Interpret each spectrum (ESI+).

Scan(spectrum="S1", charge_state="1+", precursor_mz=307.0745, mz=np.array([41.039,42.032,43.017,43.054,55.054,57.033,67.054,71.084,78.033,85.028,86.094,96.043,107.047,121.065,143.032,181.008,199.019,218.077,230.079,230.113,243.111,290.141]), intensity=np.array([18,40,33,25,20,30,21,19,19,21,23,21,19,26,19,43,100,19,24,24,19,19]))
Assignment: By mass alone: 86.094 C5H12N+, 71.084 C5H11+, 57.033 C3H5O+, 55.054 C4H7+, 43.054 C3H7+, 43.017 C2H3O+, 42.032 C2H4N+, 41.039 C3H5+. Often a marker: 86.094 (leucine or isoleucine immonium); isomers are possible. Tentative formulas, best first: C10H15N2O9+ (87% of fragment height); C14H15N2O4S+ (91% of fragment height). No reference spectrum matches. Eluted at 7.6 min. Collision energy 20.

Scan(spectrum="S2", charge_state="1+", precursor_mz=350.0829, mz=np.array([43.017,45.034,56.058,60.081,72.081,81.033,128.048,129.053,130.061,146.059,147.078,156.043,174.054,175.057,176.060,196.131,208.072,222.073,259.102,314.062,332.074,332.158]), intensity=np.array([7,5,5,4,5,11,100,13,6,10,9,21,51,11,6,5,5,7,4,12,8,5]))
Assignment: Precursor loses 2 H2O to 314.062, C6H8O6 to 174.054. Tentative composition C16H16NO8+. Confidence 0.83. Eluted at 7.6 min. Collision energy 20.

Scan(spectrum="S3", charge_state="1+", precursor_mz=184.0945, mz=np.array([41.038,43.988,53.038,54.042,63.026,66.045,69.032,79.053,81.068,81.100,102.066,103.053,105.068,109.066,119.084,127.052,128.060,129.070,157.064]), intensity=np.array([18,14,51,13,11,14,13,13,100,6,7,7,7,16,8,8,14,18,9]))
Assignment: Tentative composition C9H14NO3+. This scan alone may not settle the call. Confidence 0.84. Eluted at 7.7 min. Collision energy 20.

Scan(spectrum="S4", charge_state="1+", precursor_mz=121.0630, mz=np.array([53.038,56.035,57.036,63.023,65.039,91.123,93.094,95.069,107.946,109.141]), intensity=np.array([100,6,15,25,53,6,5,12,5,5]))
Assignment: By mass alone: 65.039 C5H5+. Tentative formulas, best first: C8H9O+ (54% of fragment height). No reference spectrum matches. Eluted at 7.6 min. Collision energy 20.

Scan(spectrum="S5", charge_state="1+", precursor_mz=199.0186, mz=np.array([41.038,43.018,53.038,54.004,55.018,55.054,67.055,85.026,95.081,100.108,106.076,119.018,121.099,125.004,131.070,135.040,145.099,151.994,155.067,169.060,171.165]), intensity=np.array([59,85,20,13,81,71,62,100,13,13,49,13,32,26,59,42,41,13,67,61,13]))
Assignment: By mass alone: 67.055 C5H7+, 55.018 C3H3O+, 43.018 C2H3O+, 41.038 C3H5+. No formula scored well. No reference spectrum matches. Eluted at 7.6 min. Collision energy 20.

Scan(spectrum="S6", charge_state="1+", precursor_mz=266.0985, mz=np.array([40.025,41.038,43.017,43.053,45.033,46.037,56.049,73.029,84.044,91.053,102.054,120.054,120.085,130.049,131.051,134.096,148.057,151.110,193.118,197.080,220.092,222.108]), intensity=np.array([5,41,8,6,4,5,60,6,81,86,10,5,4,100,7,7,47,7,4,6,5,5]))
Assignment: Main product ions: 130.049 C5H8NO3+, 91.053 C7H7+. Tentatively N-Phenylacetylglutamic acid, O=C(O)CCC(NC(=O)Cc1ccccc1)C(=O)O or a related isomer (C13H15NO5, [M+H]+). Likely class: Carboxylic acids and derivatives. Confidence 0.53. Eluted at 7.6 min. Collision energy 20.
Candidates for C13H15NO5 [M+H]+, with the chance of each: N-Phenylacetylglutamic acid, O=C(O)CCC(NC(=O)Cc1ccccc1)C(=O)O 0.37; something else 0.63

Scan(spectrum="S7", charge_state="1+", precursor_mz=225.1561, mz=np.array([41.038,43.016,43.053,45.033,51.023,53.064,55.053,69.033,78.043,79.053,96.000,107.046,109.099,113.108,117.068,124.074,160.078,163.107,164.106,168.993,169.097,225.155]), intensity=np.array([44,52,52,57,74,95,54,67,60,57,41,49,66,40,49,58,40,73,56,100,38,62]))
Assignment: By mass alone: 113.108 C6H13N2+, 55.053 C4H7+, 45.033 C2H5O+, 43.053 C3H7+, 43.016 C2H3O+, 41.038 C3H5+. No formula scored well. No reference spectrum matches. Eluted at 7.6 min. Collision energy 20.

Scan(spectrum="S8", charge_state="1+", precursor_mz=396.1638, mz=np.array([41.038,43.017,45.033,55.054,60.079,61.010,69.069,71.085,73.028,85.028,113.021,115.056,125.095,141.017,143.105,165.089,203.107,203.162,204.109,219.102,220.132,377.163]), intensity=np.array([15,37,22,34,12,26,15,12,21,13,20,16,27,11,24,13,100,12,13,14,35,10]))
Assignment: Precursor loses C6H8O6 to 220.132. By mass alone: 73.028 C3H5O2+, 71.085 C5H11+, 69.069 C5H9+, 60.079 C3H10N+, 55.054 C4H7+, 45.033 C2H5O+, 43.017 C2H3O+, 41.038 C3H5+. Tentative formulas, best first: C16H30NO8S+ (96% of fragment height). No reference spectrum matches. Eluted at 7.5 min. Collision energy 20.

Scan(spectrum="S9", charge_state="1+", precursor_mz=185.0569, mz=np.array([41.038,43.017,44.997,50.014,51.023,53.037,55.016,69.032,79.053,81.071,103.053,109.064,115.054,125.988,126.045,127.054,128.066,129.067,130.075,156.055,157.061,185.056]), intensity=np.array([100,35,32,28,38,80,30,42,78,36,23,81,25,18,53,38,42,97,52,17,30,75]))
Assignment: Precursor loses CO to 157.061. By mass alone: 81.071 C6H9+, 55.016 C3H3O+, 43.017 C2H3O+, 41.038 C3H5+. No formula scored well. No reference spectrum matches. Eluted at 7.6 min. Collision energy 20.

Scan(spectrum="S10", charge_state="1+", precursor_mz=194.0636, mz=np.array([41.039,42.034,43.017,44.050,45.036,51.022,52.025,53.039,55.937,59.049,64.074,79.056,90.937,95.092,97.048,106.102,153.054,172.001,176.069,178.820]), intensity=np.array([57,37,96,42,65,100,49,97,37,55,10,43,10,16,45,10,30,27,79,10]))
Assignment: By mass alone: 59.049 C3H7O+, 44.050 C2H6N+, 43.017 C2H3O+, 42.034 C2H4N+, 41.039 C3H5+. Tentative formulas, best first: C6H12NO6+ (45% of fragment height); C10H12NOS+ (45% of fragment height). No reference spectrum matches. Eluted at 7.6 min. Collision energy 20.

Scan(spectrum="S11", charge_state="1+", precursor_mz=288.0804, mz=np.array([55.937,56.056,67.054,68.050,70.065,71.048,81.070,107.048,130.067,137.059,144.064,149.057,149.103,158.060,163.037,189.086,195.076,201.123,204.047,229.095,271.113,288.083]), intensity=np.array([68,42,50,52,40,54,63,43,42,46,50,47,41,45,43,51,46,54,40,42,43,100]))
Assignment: C13H15NNaO5+; most likely C13H15NO5 as [M+Na]+. No structure assigned. Another ion of the same compound would help confirm this. Confidence 0.85. Eluted at 7.6 min. Collision energy 20.

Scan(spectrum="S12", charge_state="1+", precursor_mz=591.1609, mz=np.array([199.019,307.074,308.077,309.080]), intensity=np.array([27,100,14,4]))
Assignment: Tentative composition C26H32NaO14+. Confidence 0.90. Eluted at 7.6 min. Collision energy 20.

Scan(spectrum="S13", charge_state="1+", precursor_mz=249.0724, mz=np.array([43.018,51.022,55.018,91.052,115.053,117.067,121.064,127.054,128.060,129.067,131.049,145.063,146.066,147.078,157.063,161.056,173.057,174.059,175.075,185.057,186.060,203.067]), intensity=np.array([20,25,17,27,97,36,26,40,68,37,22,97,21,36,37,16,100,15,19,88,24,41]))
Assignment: Precursor loses CH2O2 to 203.067, CH2O2 + H2O to 185.057. Assigned ions: 173.057 C11H9O2+, 145.063 C10H9O+, 115.053 C9H7+. C13H13O5+; most likely C13H12O5 as [M+H]+. No structure assigned. Confidence 0.84. Eluted at 7.6 min. Collision energy 20.
Candidates for C13H12O5 [M+H]+, with the chance of each: O=C1OCC2C1Cc1cc3c(cc1C2O)OCO3 0.24; O=C1OCC2C1COC2c1ccc2c(c1)OCO2 0.09; O=C1OCC2Cc3c(cc4c(c3O)OCO4)CC12 0.04; something else 0.63

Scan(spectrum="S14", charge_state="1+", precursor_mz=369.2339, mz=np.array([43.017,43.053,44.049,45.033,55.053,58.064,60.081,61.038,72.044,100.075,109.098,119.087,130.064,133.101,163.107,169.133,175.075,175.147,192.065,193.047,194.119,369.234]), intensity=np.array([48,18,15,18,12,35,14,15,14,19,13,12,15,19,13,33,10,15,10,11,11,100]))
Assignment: Tentative composition C19H33N2O5+. This scan alone may not settle the call. Confidence 0.77. Eluted at 7.6 min. Collision energy 20.

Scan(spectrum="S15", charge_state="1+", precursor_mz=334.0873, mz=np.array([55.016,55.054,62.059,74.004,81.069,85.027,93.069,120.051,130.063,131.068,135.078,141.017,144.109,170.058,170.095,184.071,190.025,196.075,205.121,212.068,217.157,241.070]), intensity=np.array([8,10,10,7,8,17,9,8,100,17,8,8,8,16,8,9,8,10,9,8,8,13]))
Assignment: Tentative composition C14H17NNaO7+. Another ion of the same compound would help confirm this. Confidence 0.52. Eluted at 7.7 min. Collision energy 20.

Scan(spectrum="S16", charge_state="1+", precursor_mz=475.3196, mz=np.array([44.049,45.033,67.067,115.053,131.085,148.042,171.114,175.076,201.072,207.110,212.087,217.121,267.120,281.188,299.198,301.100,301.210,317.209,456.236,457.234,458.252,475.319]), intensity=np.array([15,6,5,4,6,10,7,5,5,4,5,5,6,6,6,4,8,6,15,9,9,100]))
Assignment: By mass alone: 45.033 C2H5O+, 44.049 C2H6N+. No formula scored well. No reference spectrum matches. Eluted at 7.6 min. Collision energy 20.

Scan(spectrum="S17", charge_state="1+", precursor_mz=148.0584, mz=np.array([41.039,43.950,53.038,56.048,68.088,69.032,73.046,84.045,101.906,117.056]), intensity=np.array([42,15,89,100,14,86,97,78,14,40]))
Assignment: Peaks explained: 69.032 C4H5O+, 56.048 C3H6N+, 53.038 C4H5+. Tentatively glutamic acid, NC(CCC(=O)O)C(=O)O (C5H9NO4, [M+H]+). Confidence 0.52. Eluted at 7.6 min. Collision energy 20.
Candidates for C5H9NO4 [M+H]+, with the chance of each: glutamic acid, NC(CCC(=O)O)C(=O)O 0.52; something else 0.48

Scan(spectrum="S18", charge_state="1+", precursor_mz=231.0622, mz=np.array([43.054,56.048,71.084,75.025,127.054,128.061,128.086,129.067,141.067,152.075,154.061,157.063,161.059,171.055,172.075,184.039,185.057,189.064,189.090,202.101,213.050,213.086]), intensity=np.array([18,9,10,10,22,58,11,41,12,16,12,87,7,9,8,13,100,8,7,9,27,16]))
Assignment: Precursor loses H2O to 213.050, CH2O2 to 185.057, C2H2O3 to 157.063. Fragment formulas: 185.057 C12H9O2+, 157.063 C11H9O+. Tentative composition C13H11O4+. Confidence 0.58. Eluted at 7.6 min. Collision energy 20.
Candidates for C13H10O4 [M+H]+, with the chance of each: Nocardione A, CC1CC2=C(O1)c1cccc(O)c1C(=O)C2=O 0.06; CC1COC2=C1C(=O)C(=O)c1c(O)cccc12 0.05; something else 0.89

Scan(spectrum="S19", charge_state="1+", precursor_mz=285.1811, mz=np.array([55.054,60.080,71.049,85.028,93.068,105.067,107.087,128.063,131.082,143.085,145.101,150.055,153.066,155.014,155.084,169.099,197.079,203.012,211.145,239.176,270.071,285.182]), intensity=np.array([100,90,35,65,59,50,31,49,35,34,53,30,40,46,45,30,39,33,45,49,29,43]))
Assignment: Precursor loses CH2O2 to 239.176. Tentative composition C19H25O2+. This scan alone may not settle the call. Confidence 0.85. Eluted at 7.7 min. Collision energy 20.

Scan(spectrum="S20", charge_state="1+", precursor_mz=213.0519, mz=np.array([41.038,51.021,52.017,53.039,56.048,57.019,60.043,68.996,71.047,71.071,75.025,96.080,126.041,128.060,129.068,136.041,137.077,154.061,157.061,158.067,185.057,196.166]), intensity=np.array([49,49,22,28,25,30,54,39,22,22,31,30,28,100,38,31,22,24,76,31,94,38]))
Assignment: Precursor loses CO to 185.057. The ion is C13H9O3+. This scan alone may not settle the call. Some main peaks are unassigned, so the spectrum may be mixed. Eluted at 7.6 min. Collision energy 20.

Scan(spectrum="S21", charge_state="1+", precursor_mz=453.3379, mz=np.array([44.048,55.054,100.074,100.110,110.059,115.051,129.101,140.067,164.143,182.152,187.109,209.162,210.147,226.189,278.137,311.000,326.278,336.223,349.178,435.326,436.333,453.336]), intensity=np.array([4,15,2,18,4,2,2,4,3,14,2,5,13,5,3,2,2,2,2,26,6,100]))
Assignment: Precursor loses H2O to 435.326. By mass alone: 164.143 C11H18N+, 55.054 C4H7+, 44.048 C2H6N+. No formula scored well. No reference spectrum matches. Eluted at 7.6 min. Collision energy 20.

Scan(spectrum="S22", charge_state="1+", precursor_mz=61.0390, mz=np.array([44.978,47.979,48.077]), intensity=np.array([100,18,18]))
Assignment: Tentative composition CH5N2O+. Some main peaks are unassigned, so the spectrum may be mixed. Eluted at 7.6 min. Collision energy 20.

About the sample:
Species: Homo sapiens
MS platform: Bruker TIMS tof MS
Extract: FASP filtrate
Material: urine
Sample: sample source: Urine; factor: Metabolite peak Area; chromatography: Reversed phase; Bruker Intensity Solo 1.8 C18-2 (2.1 × 100 mm 1.8 μm 90 Å)
Project: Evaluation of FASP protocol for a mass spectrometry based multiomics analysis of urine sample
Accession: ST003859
